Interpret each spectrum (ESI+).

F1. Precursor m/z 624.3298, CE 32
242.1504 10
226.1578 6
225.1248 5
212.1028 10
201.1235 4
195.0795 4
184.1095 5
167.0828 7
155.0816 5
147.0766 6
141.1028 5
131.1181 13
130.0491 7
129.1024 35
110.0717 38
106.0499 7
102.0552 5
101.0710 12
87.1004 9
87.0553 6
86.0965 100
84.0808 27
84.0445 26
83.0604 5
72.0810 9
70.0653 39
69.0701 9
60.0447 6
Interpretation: Low-mass fragments fit 155.0816 C7H11N2O2+, 147.0766 C5H11N2O3+, 141.1028 C7H13N2O+, 131.1181 C6H15N2O+, 129.1024 C6H13N2O+, 110.0717 C5H8N3+, 106.0499 C3H8NO3+, 101.0710 C4H9N2O+, 87.0553 C3H7N2O+, 86.0965 C5H12N+, 84.0808 C5H10N+, 84.0445 C4H6NO+, 72.0810 C4H10N+, 70.0653 C4H8N+, 69.0701 C5H9+, 60.0447 C2H6NO+. Often a marker: 110.0717 (histidine immonium), 86.0965 (leucine or isoleucine immonium), 84.0808 (lysine or pipecolate immonium); isomers are possible. The spectrum may be mixed. Observed at 5.9 min.

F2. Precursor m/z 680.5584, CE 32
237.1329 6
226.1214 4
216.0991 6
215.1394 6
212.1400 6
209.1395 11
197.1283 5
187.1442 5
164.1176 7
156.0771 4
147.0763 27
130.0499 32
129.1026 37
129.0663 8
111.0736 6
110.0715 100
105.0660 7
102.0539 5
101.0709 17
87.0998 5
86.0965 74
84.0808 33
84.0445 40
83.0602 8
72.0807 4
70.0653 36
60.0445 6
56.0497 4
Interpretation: Low-mass fragments fit 147.0763 C5H11N2O3+, 130.0499 C5H8NO3+, 129.1026 C6H13N2O+, 129.0663 C5H9N2O2+, 110.0715 C5H8N3+, 105.0660 C3H9N2O2+, 101.0709 C4H9N2O+, 86.0965 C5H12N+, 84.0808 C5H10N+, 84.0445 C4H6NO+, 83.0602 C4H7N2+, 70.0653 C4H8N+, 60.0445 C2H6NO+. Often a marker: 110.0715 (histidine immonium), 86.0965 (leucine or isoleucine immonium), 84.0808 (lysine or pipecolate immonium); isomers are possible. Formula candidates: C39H74N3O6+ 0.09. Observed at 5.9 min.

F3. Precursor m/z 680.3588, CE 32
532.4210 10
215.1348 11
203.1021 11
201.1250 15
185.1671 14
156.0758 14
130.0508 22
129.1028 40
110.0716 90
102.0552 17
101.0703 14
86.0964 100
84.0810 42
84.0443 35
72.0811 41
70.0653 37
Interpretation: Low-mass fragments fit 129.1028 C6H13N2O+, 110.0716 C5H8N3+, 102.0552 C4H8NO2+, 86.0964 C5H12N+, 84.0810 C5H10N+, 84.0443 C4H6NO+, 72.0811 C4H10N+, 70.0653 C4H8N+. Often a marker: 110.0716 (histidine immonium), 86.0964 (leucine or isoleucine immonium), 84.0810 (lysine or pipecolate immonium); isomers are possible. The spectrum may be mixed. Observed at 5.8 min.

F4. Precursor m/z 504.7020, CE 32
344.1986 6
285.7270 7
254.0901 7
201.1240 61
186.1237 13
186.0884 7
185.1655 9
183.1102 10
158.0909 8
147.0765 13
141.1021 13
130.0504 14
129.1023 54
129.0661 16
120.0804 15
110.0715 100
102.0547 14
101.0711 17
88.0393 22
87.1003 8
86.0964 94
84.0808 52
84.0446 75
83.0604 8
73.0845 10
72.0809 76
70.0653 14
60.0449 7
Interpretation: Low-mass fragments fit 147.0765 C5H11N2O3+, 141.1021 C7H13N2O+, 130.0504 C5H8NO3+, 129.1023 C6H13N2O+, 129.0661 C5H9N2O2+, 120.0804 C8H10N+, 110.0715 C5H8N3+, 102.0547 C4H8NO2+, 101.0711 C4H9N2O+, 88.0393 C3H6NO2+, 86.0964 C5H12N+, 84.0808 C5H10N+, 84.0446 C4H6NO+, 83.0604 C4H7N2+, 72.0809 C4H10N+, 70.0653 C4H8N+, 60.0449 C2H6NO+. Often a marker: 120.0804 (phenylalanine immonium), 110.0715 (histidine immonium), 86.0964 (leucine or isoleucine immonium); isomers are possible. The spectrum may be mixed. Observed at 5.7 min.

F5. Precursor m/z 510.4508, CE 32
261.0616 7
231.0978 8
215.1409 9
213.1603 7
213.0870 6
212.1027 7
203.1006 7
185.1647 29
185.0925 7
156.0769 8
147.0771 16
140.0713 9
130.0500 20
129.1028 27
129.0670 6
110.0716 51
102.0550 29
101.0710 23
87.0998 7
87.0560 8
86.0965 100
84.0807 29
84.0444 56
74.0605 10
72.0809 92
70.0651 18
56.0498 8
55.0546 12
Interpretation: Low-mass fragments fit 156.0769 C6H10N3O2+, 147.0771 C5H11N2O3+, 140.0713 C7H10NO2+, 130.0500 C5H8NO3+, 129.1028 C6H13N2O+, 110.0716 C5H8N3+, 102.0550 C4H8NO2+, 101.0710 C4H9N2O+, 87.0560 C3H7N2O+, 86.0965 C5H12N+, 84.0807 C5H10N+, 84.0444 C4H6NO+, 74.0605 C3H8NO+, 72.0809 C4H10N+, 70.0651 C4H8N+, 56.0498 C3H6N+, 55.0546 C4H7+. Often a marker: 110.0716 (histidine immonium), 86.0965 (leucine or isoleucine immonium), 84.0807 (lysine or pipecolate immonium); isomers are possible. Formula candidates: C31H60NO4+ 0.21. Observed at 5.8 min.

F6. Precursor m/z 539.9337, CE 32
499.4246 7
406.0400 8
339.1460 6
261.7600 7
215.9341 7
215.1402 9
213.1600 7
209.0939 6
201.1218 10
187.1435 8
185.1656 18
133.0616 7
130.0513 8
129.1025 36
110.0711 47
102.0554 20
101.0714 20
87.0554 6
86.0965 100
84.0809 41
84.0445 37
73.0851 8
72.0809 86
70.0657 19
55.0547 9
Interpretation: Low-mass fragments fit 129.1025 C6H13N2O+, 110.0711 C5H8N3+, 102.0554 C4H8NO2+, 101.0714 C4H9N2O+, 87.0554 C3H7N2O+, 86.0965 C5H12N+, 84.0809 C5H10N+, 84.0445 C4H6NO+, 72.0809 C4H10N+, 70.0657 C4H8N+, 55.0547 C4H7+. Often a marker: 110.0711 (histidine immonium), 86.0965 (leucine or isoleucine immonium), 84.0809 (lysine or pipecolate immonium); isomers are possible. The spectrum may be mixed. Observed at 5.8 min.

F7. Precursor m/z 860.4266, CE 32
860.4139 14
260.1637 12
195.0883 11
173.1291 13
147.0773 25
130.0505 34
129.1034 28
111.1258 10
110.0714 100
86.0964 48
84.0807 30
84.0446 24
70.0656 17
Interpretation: Low-mass fragments fit 173.1291 C8H17N2O2+, 130.0505 C5H8NO3+, 110.0714 C5H8N3+, 86.0964 C5H12N+, 84.0807 C5H10N+, 84.0446 C4H6NO+, 70.0656 C4H8N+. Often a marker: 110.0714 (histidine immonium), 86.0964 (leucine or isoleucine immonium), 84.0807 (lysine or pipecolate immonium); isomers are possible. Observed at 5.7 min.

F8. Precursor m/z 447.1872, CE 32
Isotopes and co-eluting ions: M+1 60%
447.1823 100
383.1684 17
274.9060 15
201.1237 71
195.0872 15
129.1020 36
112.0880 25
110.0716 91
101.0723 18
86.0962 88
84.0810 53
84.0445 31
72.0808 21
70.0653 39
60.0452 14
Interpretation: Low-mass fragments fit 129.1020 C6H13N2O+, 110.0716 C5H8N3+, 86.0962 C5H12N+, 84.0810 C5H10N+, 84.0445 C4H6NO+, 72.0808 C4H10N+, 70.0653 C4H8N+. Often a marker: 110.0716 (histidine immonium), 86.0962 (leucine or isoleucine immonium), 84.0810 (lysine or pipecolate immonium); isomers are possible. Observed at 5.6 min.

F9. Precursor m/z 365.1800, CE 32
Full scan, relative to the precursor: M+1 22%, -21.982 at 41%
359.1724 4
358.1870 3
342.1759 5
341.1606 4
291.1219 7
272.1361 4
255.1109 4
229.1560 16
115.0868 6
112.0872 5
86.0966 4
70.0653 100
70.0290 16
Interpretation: Low-mass fragments fit 115.0868 C5H11N2O+, 112.0872 C5H10N3+, 70.0653 C4H8N+, 70.0290 C3H4NO+. Often a marker: 70.0653 (proline immonium); isomers are possible. Formula candidates: C15H26N4NaO5+ 0.09. Observed at 5.8 min.

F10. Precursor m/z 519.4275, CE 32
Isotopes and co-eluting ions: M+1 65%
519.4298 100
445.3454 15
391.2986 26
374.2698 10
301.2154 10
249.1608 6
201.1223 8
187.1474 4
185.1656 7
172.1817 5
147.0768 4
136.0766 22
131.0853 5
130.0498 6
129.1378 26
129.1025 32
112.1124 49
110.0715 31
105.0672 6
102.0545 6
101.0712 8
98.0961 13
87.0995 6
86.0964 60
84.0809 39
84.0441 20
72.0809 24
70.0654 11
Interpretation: Low-mass fragments fit 147.0768 C5H11N2O3+, 131.0853 C10H11+, 130.0498 C5H8NO3+, 129.1025 C6H13N2O+, 112.1124 C7H14N+, 110.0715 C5H8N3+, 102.0545 C4H8NO2+, 101.0712 C4H9N2O+, 98.0961 C6H12N+, 86.0964 C5H12N+, 84.0809 C5H10N+, 84.0441 C4H6NO+, 72.0809 C4H10N+, 70.0654 C4H8N+. Often a marker: 110.0715 (histidine immonium), 86.0964 (leucine or isoleucine immonium), 84.0809 (lysine or pipecolate immonium); isomers are possible. Observed at 5.9 min.

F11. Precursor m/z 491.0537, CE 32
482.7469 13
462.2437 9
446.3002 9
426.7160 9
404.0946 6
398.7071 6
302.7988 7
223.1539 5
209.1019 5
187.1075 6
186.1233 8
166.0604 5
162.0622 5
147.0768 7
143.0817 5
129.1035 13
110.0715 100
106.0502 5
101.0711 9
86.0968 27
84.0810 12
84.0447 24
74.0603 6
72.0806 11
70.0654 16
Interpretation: Low-mass fragments fit 147.0768 C5H11N2O3+, 143.0817 C6H11N2O2+, 110.0715 C5H8N3+, 106.0502 C3H8NO3+, 101.0711 C4H9N2O+, 86.0968 C5H12N+, 84.0810 C5H10N+, 84.0447 C4H6NO+, 74.0603 C3H8NO+, 72.0806 C4H10N+, 70.0654 C4H8N+. Often a marker: 110.0715 (histidine immonium), 86.0968 (leucine or isoleucine immonium), 84.0447 (glutamate or glutamine fragment); isomers are possible. The spectrum may be mixed. Observed at 5.8 min.

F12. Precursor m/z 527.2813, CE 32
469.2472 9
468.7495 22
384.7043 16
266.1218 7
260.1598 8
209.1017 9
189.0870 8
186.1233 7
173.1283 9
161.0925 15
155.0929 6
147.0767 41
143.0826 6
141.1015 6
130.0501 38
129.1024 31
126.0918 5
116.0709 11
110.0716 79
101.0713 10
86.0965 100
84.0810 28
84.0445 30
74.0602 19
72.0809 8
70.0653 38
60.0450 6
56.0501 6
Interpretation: Low-mass fragments fit 173.1283 C8H17N2O2+, 161.0925 C6H13N2O3+, 155.0929 C6H11N4O+, 147.0767 C5H11N2O3+, 130.0501 C5H8NO3+, 129.1024 C6H13N2O+, 126.0918 C7H12NO+, 116.0709 C5H10NO2+, 110.0716 C5H8N3+, 101.0713 C4H9N2O+, 86.0965 C5H12N+, 84.0810 C5H10N+, 84.0445 C4H6NO+, 74.0602 C3H8NO+, 72.0809 C4H10N+, 70.0653 C4H8N+, 60.0450 C2H6NO+, 56.0501 C3H6N+. Often a marker: 110.0716 (histidine immonium), 86.0965 (leucine or isoleucine immonium), 84.0810 (lysine or pipecolate immonium); isomers are possible. The spectrum may be mixed. Observed at 5.7 min.

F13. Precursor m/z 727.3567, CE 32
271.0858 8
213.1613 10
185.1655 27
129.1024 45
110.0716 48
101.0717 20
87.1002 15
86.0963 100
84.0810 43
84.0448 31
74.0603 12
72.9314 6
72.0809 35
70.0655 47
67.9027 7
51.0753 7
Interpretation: Low-mass fragments fit 129.1024 C6H13N2O+, 110.0716 C5H8N3+, 86.0963 C5H12N+, 84.0810 C5H10N+, 84.0448 C4H6NO+, 74.0603 C3H8NO+, 72.0809 C4H10N+, 70.0655 C4H8N+. Often a marker: 110.0716 (histidine immonium), 86.0963 (leucine or isoleucine immonium), 84.0810 (lysine or pipecolate immonium); isomers are possible. Observed at 5.8 min.

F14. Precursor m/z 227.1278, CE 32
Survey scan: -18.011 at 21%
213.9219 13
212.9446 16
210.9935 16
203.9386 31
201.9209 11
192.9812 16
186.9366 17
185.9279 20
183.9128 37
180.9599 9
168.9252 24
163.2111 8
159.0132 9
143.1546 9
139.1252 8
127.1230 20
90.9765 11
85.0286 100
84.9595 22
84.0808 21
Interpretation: Low-mass fragments fit 85.0286 C4H5O2+, 84.0808 C5H10N+. Often a marker: 84.0808 (lysine or pipecolate immonium); isomers are possible. Observed at 5.9 min.

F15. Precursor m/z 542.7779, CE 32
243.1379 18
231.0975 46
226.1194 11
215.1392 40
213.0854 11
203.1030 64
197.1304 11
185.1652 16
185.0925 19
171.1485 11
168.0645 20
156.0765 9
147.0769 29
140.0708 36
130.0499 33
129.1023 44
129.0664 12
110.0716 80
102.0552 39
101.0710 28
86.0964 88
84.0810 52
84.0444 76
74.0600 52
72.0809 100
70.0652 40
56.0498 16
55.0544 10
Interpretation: Low-mass fragments fit 156.0765 C6H10N3O2+, 147.0769 C5H11N2O3+, 140.0708 C7H10NO2+, 130.0499 C5H8NO3+, 129.1023 C6H13N2O+, 129.0664 C5H9N2O2+, 110.0716 C5H8N3+, 102.0552 C4H8NO2+, 101.0710 C4H9N2O+, 86.0964 C5H12N+, 84.0810 C5H10N+, 84.0444 C4H6NO+, 74.0600 C3H8NO+, 72.0809 C4H10N+, 70.0652 C4H8N+, 56.0498 C3H6N+, 55.0544 C4H7+. Often a marker: 110.0716 (histidine immonium), 86.0964 (leucine or isoleucine immonium), 84.0810 (lysine or pipecolate immonium); isomers are possible. The spectrum may be mixed. Observed at 5.8 min.

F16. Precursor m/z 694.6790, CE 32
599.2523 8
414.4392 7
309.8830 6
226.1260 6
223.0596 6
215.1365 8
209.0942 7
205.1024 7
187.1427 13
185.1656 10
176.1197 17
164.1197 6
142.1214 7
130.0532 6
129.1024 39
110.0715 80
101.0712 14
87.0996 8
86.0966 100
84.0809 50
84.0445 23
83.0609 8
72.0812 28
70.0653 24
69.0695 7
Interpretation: Low-mass fragments fit 129.1024 C6H13N2O+, 110.0715 C5H8N3+, 101.0712 C4H9N2O+, 86.0966 C5H12N+, 84.0809 C5H10N+, 84.0445 C4H6NO+, 83.0609 C4H7N2+, 72.0812 C4H10N+, 70.0653 C4H8N+, 69.0695 C5H9+. Often a marker: 110.0715 (histidine immonium), 86.0966 (leucine or isoleucine immonium), 84.0809 (lysine or pipecolate immonium); isomers are possible. The spectrum may be mixed. Observed at 5.8 min.

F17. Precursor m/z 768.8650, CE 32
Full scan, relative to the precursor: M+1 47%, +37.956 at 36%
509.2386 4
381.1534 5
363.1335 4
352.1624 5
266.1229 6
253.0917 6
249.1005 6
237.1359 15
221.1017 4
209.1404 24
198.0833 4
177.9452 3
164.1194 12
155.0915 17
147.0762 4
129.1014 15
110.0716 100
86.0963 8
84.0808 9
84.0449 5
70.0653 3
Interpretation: Low-mass fragments fit 110.0716 C5H8N3+, 86.0963 C5H12N+, 84.0808 C5H10N+, 84.0449 C4H6NO+. Often a marker: 110.0716 (histidine immonium); isomers are possible. Observed at 5.9 min.

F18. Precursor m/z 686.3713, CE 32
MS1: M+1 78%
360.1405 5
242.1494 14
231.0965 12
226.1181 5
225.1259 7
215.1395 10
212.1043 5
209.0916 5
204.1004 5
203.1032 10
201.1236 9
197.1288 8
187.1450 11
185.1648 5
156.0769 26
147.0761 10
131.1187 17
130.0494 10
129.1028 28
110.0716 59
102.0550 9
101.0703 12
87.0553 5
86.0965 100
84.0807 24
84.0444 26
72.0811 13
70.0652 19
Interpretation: Low-mass fragments fit 156.0769 C6H10N3O2+, 147.0761 C5H11N2O3+, 130.0494 C5H8NO3+, 129.1028 C6H13N2O+, 110.0716 C5H8N3+, 102.0550 C4H8NO2+, 86.0965 C5H12N+, 84.0807 C5H10N+, 84.0444 C4H6NO+, 72.0811 C4H10N+, 70.0652 C4H8N+. Often a marker: 110.0716 (histidine immonium), 86.0965 (leucine or isoleucine immonium), 84.0807 (lysine or pipecolate immonium); isomers are possible. Observed at 5.7 min.

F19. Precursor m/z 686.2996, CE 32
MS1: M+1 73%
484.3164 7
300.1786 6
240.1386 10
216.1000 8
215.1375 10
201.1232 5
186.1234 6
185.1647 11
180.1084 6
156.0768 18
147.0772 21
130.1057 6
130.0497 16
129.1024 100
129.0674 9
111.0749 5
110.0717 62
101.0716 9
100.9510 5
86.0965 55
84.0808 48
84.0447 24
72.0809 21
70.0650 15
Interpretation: Low-mass fragments fit 156.0768 C6H10N3O2+, 130.0497 C5H8NO3+, 129.1024 C6H13N2O+, 110.0717 C5H8N3+, 101.0716 C4H9N2O+, 86.0965 C5H12N+, 84.0808 C5H10N+, 84.0447 C4H6NO+, 72.0809 C4H10N+, 70.0650 C4H8N+. Often a marker: 110.0717 (histidine immonium), 86.0965 (leucine or isoleucine immonium), 84.0808 (lysine or pipecolate immonium); isomers are possible. Observed at 5.8 min.

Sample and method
Source: Homo sapiens
Acquired on: Thermo Q Exactive HF-X Orbitrap
Birth outcome: Not-live birth
Material: seminal plasma
Clinical group: normal semen quality
Run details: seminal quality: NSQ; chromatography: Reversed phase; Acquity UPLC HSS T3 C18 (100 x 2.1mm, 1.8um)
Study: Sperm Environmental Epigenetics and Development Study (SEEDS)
